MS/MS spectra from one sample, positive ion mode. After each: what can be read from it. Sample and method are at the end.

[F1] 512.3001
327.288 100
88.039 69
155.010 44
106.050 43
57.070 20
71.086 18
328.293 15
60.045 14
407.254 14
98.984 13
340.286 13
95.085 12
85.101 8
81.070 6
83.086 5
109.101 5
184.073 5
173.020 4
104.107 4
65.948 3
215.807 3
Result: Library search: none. No formula scored well. Low-mass fragments fit 106.050 C3H8NO3+, 95.085 C7H11+, 88.039 C3H6NO2+, 85.101 C6H13+, 83.086 C6H11+, 81.070 C6H9+, 71.086 C5H11+, 60.045 C2H6NO+, 57.070 C4H9+. Observed at 389 s.

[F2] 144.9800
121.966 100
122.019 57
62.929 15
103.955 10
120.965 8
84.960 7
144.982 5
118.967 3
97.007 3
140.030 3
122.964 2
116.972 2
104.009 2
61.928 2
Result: Likely inorganic or metal-containing ion. Observed at 382 s.

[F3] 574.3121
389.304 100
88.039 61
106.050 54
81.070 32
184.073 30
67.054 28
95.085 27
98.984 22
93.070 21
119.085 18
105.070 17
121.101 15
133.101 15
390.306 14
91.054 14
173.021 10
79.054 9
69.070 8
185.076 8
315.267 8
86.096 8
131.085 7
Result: Tentatively the lipid LPS 22:4 (C28H48NO9P, [M+H]+). Observed at 383 s.
Fragment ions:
67.054 C5H7+
69.070 C5H9+
79.054 C6H7+
81.070 C6H9+
86.096 C5H12N+
88.039 C3H6NO2+
91.054 C7H7+
93.070 C7H9+
95.085 C7H11+
98.984 H4O4P+
105.070 C8H9+
106.050 C3H8NO3+
119.085 C9H11+
121.101 C9H13+
131.085 C10H11+
133.101 C10H13+
173.021 C3H10O6P+
184.073 C5H15NO4P+
315.267 C22H35O+
389.304 C25H41O3+

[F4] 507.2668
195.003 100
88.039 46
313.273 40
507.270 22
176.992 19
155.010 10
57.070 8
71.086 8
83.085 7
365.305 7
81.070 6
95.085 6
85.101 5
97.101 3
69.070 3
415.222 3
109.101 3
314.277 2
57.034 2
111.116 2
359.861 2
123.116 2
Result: Likely the lipid LPG 16:0 (C22H45O9P, [M+Na]+). Observed at 386 s.
Fragment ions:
57.070 C4H9+
71.086 C5H11+
81.070 C6H9+
83.085 C6H11+
85.101 C6H13+
95.085 C7H11+
176.992 C3H7NaO5P+
195.003 C3H9NaO6P+
313.273 C19H37O3+
507.270 precursor

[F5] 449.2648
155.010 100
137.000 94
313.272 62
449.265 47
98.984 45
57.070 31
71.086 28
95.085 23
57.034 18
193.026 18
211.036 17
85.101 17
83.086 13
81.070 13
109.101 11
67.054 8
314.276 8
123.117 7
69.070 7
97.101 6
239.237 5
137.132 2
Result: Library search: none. Ranked ion formulas (unconfirmed): C22H42O7P+ 0.34. Low-mass fragments fit 123.117 C9H15+, 109.101 C8H13+, 97.101 C7H13+, 95.085 C7H11+, 85.101 C6H13+, 83.086 C6H11+, 81.070 C6H9+, 71.086 C5H11+, 69.070 C5H9+, 67.054 C5H7+, 57.070 C4H9+, 57.034 C3H5O+. Observed at 380 s.

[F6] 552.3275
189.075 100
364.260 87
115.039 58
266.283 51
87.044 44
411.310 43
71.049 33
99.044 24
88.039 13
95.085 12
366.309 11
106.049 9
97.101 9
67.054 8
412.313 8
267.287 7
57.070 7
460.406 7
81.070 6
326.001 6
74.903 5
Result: Ion formula probably C26H51NO9P+. Observed at 392 s.
Fragment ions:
57.070 C4H9+
67.054 C5H7+
71.049 C4H7O+
81.070 C6H9+
87.044 C4H7O2+
88.039 C3H6NO2+
95.085 C7H11+
97.101 C7H13+
99.044 C5H7O2+
106.049 C3H8NO3+
115.039 C5H7O3+
189.075 C8H13O5+
266.283 C18H36N+
364.260 C18H39NO4P+
411.310 C24H43O5+

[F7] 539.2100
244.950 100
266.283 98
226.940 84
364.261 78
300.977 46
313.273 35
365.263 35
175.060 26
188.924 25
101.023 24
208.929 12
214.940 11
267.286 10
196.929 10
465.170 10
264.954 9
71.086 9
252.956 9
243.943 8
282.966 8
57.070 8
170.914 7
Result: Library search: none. No formula scored well. Low-mass fragments fit 101.023 C4H5O3+, 71.086 C5H11+, 57.070 C4H9+. Observed at 388 s.

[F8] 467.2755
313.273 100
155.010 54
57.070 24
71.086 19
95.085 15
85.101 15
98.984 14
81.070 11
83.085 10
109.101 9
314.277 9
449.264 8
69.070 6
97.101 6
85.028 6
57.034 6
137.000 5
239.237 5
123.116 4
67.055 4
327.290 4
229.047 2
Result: Ion formula probably C22H44O8P+. Likely class: Glycerophospholipids. Observed at 382 s.
Fragment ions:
57.034 C3H5O+
57.070 C4H9+
67.055 C5H7+
69.070 C5H9+
71.086 C5H11+
81.070 C6H9+
83.085 C6H11+
85.028 C4H5O2+
85.101 C6H13+
95.085 C7H11+
97.101 C7H13+
98.984 H4O4P+
109.101 C8H13+
123.116 C9H15+
137.000 C3H6O4P+
155.010 C3H8O5P+
239.237 C16H31O+
313.273 C19H37O3+
449.264 C22H42O7P+

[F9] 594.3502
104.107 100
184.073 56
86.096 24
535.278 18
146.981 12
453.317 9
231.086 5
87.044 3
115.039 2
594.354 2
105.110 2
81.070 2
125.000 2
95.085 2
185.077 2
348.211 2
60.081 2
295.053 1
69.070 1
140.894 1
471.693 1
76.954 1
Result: Tentatively the lipid LPC 22:4 (C30H54NO7P, [M+Na]+). This scan alone may not settle the call. Observed at 391 s.
Fragment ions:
86.096 C5H12N+
104.107 C5H14NO+
146.981 C2H5NaO4P+
535.278 C27H45NaO7P+
594.354 precursor

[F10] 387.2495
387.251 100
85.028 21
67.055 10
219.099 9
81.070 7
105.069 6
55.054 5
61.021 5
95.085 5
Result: Ion formula probably C22H36NaO4+. Observed at 381 s.
Fragment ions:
55.054 C4H7+
67.055 C5H7+
81.070 C6H9+
85.028 C4H5O2+
95.085 C7H11+
105.069 C8H9+
219.099 C11H16NaO3+
387.251 precursor

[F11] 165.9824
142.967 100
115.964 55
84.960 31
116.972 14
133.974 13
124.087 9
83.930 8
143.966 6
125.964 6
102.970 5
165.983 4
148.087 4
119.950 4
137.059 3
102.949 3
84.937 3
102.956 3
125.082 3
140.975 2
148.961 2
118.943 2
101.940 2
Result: Likely inorganic or metal-containing ion. Observed at 387 s.

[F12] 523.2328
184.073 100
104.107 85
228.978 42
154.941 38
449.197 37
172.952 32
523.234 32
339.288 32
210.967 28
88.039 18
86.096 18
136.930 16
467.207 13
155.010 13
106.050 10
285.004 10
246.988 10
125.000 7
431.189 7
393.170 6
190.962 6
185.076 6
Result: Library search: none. No formula scored well. Low-mass fragments fit 106.050 C3H8NO3+, 104.107 C5H14NO+, 88.039 C3H6NO2+, 86.096 C5H12N+. Possible markers: 104.107 (choline). Observed at 390 s.

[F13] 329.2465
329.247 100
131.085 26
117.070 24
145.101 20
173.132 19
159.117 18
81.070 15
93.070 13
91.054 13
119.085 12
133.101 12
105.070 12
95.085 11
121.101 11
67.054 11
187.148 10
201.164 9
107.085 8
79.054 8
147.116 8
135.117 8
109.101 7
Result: Likely the lipid FA 22:5;O (C22H34O3, [M+H-H2O]+). Observed at 388 s.
Fragment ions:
67.054 C5H7+
79.054 C6H7+
81.070 C6H9+
91.054 C7H7+
93.070 C7H9+
95.085 C7H11+
105.070 C8H9+
107.085 C8H11+
109.101 C8H13+
117.070 C9H9+
119.085 C9H11+
121.101 C9H13+
131.085 C10H11+
133.101 C10H13+
135.117 C10H15+
145.101 C11H13+
147.116 C11H15+
159.117 C12H15+
173.132 C13H17+
187.148 C14H19+
201.164 C15H21+
329.247 precursor

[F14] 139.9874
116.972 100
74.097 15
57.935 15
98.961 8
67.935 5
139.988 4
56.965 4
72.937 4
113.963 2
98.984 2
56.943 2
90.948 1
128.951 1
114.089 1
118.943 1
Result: Likely inorganic or metal-containing ion. Observed at 382 s.

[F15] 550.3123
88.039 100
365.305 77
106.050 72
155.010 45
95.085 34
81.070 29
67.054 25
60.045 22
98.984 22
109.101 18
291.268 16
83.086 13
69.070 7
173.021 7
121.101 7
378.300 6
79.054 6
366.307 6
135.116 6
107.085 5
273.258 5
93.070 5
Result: Tentatively the lipid LPS 20:2 (C26H48NO9P, [M+H]+). Observed at 392 s.
Fragment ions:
60.045 C2H6NO+
67.054 C5H7+
69.070 C5H9+
79.054 C6H7+
81.070 C6H9+
83.086 C6H11+
88.039 C3H6NO2+
93.070 C7H9+
95.085 C7H11+
98.984 H4O4P+
106.050 C3H8NO3+
107.085 C8H11+
109.101 C8H13+
121.101 C9H13+
135.116 C10H15+
155.010 C3H8O5P+
173.021 C3H10O6P+
273.258 C20H33+
291.268 C20H35O+
365.305 C23H41O3+
378.300 C23H40NO3+

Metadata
Organism or sample type: Mus musculus
Acquired on: Q Exactive
Preparation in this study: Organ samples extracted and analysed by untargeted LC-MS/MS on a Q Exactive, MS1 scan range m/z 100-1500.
Sex: female
Material: lung
Project: ABX 3D Mouse Plates 22-28
